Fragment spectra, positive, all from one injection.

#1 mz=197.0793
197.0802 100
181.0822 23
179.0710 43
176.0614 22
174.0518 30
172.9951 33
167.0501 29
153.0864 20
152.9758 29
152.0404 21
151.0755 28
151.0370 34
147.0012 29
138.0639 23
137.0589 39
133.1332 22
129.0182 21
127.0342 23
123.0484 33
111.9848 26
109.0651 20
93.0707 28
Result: Neutral losses: C2H6O to 151.0370, C2H4O2 to 137.0589. Fragment formulas: 179.0710 C10H11O3+, 137.0589 C8H9O2+. Tentative composition C10H13O4+. Much of the strong signal is not assigned to this ion. RT 54 s.

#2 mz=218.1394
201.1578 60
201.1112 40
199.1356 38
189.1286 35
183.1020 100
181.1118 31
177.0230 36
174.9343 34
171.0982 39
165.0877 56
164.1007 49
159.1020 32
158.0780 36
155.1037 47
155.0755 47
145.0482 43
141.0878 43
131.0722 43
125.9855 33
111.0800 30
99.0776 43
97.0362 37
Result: Neutral losses: NH3 to 201.1112, H2O + NH3 to 183.1020. Assigned ions: 183.1020 C10H15O3+, 145.0482 C6H9O4+. Composition C10H20NO4+; not identified further. Much of the strong signal is not assigned to this ion. RT 132 s.

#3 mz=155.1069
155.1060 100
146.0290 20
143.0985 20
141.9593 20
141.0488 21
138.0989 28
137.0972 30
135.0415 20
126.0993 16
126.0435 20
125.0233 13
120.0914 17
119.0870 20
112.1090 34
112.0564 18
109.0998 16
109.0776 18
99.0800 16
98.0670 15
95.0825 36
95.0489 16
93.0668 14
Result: Neutral losses: H2O to 137.0972. Composition C9H15O2+; not identified further. RT 135 s.

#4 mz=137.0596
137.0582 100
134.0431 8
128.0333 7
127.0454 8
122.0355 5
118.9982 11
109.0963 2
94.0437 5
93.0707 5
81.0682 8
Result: Tentative composition C8H9O2+. RT 158 s.

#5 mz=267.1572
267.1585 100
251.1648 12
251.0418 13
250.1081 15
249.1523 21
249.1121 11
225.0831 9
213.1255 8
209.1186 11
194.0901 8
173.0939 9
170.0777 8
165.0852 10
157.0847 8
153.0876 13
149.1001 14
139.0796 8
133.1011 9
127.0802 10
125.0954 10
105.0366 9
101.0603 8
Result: Neutral losses: 3 H2O to 213.1255. Tentative composition C15H23O4+. The call may need more than this one scan. RT 159 s.

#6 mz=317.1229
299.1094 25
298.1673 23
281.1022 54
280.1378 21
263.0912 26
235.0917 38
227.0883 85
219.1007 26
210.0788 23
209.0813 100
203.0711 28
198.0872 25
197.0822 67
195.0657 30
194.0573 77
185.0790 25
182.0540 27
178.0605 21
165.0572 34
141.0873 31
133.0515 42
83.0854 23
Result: Neutral losses: 2 H2O to 281.1022, 3 H2O to 263.0912, C5H8O4 to 185.0790. Tentative composition C14H21O8+. May be an in-source fragment. RT 163 s.

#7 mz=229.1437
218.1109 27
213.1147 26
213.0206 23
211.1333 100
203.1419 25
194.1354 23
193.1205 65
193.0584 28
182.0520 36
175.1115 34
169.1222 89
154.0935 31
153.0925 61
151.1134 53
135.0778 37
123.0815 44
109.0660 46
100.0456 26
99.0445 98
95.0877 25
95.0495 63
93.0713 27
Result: Neutral losses: H2O to 211.1333, 3 H2O to 175.1115, C2H4O2 to 169.1222. Main product ions: 211.1333 C12H19O3+, 169.1222 C10H17O2+, 99.0445 C5H7O2+, 95.0495 C6H7O+. Tentative composition C12H21O4+. RT 165 s.

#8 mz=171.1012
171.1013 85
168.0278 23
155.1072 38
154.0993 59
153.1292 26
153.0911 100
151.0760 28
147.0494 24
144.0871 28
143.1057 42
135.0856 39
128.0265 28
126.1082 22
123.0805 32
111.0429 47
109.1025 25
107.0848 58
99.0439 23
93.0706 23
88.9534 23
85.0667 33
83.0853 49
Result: Neutral losses: H2O to 153.0911, CO to 143.1057, CH2O2 + H2O to 107.0848. Main product ions: 153.0911 C9H13O2+, 107.0848 C8H11+, 83.0853 C6H11+. Composition C9H15O3+; not identified further. RT 173 s.

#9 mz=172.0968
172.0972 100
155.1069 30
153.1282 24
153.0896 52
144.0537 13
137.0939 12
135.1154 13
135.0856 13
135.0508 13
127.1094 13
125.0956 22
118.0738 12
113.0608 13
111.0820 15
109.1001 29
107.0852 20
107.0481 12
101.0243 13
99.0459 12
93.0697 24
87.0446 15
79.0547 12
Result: Assigned ions: 113.0608 C6H9O2+, 101.0243 C4H5O3+, 93.0697 C7H9+, 87.0446 C4H7O2+. Tentative composition C8H14NO3+. RT 175 s.

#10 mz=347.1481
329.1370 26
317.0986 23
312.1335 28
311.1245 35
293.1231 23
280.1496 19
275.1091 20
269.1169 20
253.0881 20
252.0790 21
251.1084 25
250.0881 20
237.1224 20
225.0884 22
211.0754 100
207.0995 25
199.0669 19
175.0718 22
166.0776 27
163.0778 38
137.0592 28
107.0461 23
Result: Neutral losses: H2O to 329.1370, 2 H2O to 311.1245. Fragment formulas: 329.1370 C19H21O5+, 269.1169 C17H17O3+, 251.1084 C17H15O2+, 211.0754 C14H11O2+, 137.0592 C8H9O2+. Tentative composition C19H23O6+. Much of the strong signal is not assigned to this ion. RT 175 s.

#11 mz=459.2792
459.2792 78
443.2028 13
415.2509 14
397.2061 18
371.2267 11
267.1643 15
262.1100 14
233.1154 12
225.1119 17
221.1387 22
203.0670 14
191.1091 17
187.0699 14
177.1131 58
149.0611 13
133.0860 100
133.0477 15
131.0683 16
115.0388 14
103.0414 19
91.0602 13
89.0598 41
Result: Main product ions: 397.2061 C17H33O10+, 225.1119 C12H17O4+, 221.1387 C10H21O5+, 177.1131 C8H17O4+, 133.0860 C6H13O3+, 89.0598 C4H9O2+. [M+H]+ of C20H42O11, probably decaethylene glycol, OCCOCCOCCOCCOCCOCCOCCOCCOCCOCCO. Confidence 0.83. RT 183 s.
Structure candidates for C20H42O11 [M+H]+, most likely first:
decaethylene glycol, OCCOCCOCCOCCOCCOCCOCCOCCOCCOCCO: 83%
something else: 17%

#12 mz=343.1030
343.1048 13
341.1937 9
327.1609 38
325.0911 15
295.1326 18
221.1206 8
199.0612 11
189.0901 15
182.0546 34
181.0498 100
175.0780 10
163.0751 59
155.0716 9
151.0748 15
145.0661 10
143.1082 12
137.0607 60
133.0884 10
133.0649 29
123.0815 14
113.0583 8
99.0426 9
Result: Neutral losses: H2O to 325.0911, C6H10O5 to 181.0498. Main product ions: 325.0911 C15H17O8+, 181.0498 C9H9O4+, 163.0751 C10H11O2+, 151.0748 C9H11O2+, 137.0607 C8H9O2+, 133.0649 C9H9O+. Tentative composition C15H19O9+. Confidence 0.57. RT 197 s.

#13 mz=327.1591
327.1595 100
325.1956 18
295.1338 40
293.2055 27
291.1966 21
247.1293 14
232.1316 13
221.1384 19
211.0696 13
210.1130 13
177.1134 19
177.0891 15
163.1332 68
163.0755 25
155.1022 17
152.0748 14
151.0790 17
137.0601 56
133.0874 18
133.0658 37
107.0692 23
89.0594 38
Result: Neutral losses: CH4O to 295.1338. Fragments: 295.1338 C19H19O3+, 137.0601 C8H9O2+. Composition C20H23O4+; not identified further. RT 199 s.

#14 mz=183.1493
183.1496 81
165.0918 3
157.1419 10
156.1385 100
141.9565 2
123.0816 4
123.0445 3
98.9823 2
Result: Neutral losses: HCN to 156.1385. Likely formula C10H18N2O ([M+H]+, ion C10H19N2O+). This scan alone may not settle the call. Confidence 0.81. RT 202 s.

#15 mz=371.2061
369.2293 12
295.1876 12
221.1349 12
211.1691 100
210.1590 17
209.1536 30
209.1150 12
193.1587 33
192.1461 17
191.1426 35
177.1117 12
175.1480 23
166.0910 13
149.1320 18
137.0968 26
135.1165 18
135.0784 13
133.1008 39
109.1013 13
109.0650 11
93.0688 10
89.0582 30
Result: Neutral losses: C6H10O5 to 209.1536, C6H12O6 to 191.1426. Fragments: 211.1691 C13H23O2+, 191.1426 C13H19O+, 133.1008 C10H13+. Tentative composition C19H31O7+. Confidence 0.81. RT 203 s.

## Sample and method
Source given for the study: environmental samples
Instrument: maXis
Setting: houses along an urbanization gradient, Amazon
Material: house surface swab
Dataset: Amazon urbanization - housing analysis
Keywords: urbanization, housing, Amazon, environment
MassIVE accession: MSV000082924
